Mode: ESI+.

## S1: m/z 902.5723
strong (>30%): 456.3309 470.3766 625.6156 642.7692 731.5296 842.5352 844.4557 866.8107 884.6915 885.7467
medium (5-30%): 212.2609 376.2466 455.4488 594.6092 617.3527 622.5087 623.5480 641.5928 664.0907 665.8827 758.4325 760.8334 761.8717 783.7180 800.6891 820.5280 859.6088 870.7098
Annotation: Best ion formula, uncertain: C47H85NO13P+. RT = 44.0 min

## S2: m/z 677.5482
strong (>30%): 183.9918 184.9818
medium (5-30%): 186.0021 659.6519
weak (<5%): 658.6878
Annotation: Likely inorganic or metal-containing ion. RT = 44.5 min

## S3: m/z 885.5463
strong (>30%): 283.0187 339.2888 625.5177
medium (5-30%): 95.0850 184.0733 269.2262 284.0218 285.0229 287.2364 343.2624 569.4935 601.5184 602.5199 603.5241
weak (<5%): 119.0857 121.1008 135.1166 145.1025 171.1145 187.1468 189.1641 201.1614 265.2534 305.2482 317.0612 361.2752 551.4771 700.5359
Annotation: Best ion formula, uncertain: C47H82O13P+. RT = 44.2 min.
Assigned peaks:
95.0850 C7H11+
135.1166 C10H15+
269.2262 C20H29+
287.2364 C20H31O+
305.2482 C20H33O2+
339.2888 C21H39O3+
343.2624 C23H35O2+
569.4935 C38H65O3+
601.5184 C39H69O4+

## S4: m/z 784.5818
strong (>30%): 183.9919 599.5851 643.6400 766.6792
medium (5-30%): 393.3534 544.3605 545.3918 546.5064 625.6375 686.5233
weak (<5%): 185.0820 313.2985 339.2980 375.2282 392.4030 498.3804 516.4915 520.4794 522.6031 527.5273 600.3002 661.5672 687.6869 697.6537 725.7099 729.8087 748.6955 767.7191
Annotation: Tentatively the lipid PC 36:3 (C44H82NO8P, [M+H]+). RT = 43.9 min.
Assigned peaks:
183.9919 C7H5O4P+•
546.5064 C32H68NO5+

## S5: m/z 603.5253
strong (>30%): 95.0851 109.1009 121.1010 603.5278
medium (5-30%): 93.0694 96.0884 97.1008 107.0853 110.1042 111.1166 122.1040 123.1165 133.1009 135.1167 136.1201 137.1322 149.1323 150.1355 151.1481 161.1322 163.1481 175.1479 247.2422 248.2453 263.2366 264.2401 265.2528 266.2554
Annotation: Fragments with one fitting formula: 163.1481 C12H19+, 161.1322 C12H17+, 151.1481 C11H19+, 149.1323 C11H17+, 137.1322 C10H17+, 135.1167 C10H15+, 133.1009 C10H13+, 123.1165 C9H15+, 121.1010 C9H13+, 111.1166 C8H15+, 109.1009 C8H13+, 107.0853 C8H11+, 97.1008 C7H13+, 95.0851 C7H11+, 93.0694 C7H9+. Tentative formulas, best first: C39H72O2P+ (score 0.50, explains 76%); C38H71N2OS+ (score 0.47, explains 76%). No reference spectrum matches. RT = 43.9 min

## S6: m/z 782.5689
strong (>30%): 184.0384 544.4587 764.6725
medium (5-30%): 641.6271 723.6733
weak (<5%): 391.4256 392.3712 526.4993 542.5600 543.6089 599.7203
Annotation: Best ion formula, uncertain: C44H81NO8P+. RT = 44.1 min

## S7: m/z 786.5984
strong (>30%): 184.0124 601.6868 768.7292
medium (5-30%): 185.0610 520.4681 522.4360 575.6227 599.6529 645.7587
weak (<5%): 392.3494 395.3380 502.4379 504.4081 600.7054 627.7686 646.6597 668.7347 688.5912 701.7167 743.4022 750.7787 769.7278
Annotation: Tentatively the lipid PC 36:2 (C44H85NO8P, [M]+). Some main peaks are unassigned, so the spectrum may be mixed. RT = 44.3 min

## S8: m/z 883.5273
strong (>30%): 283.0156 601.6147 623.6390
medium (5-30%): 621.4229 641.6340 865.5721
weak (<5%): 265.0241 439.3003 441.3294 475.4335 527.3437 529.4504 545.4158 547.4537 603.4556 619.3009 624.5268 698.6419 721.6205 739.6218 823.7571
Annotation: Best ion formula, uncertain: C45H81NaO13P+. Some main peaks are unassigned, so the spectrum may be mixed. RT = 44.0 min

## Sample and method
Sample origin: Papio anubis
Acquired on: LTQ Orbitrap Velos (Thermo Scientific)
Material: fetal cardiac tissue
Data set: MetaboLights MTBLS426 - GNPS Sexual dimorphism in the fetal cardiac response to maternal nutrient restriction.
Tags: Papio anubis
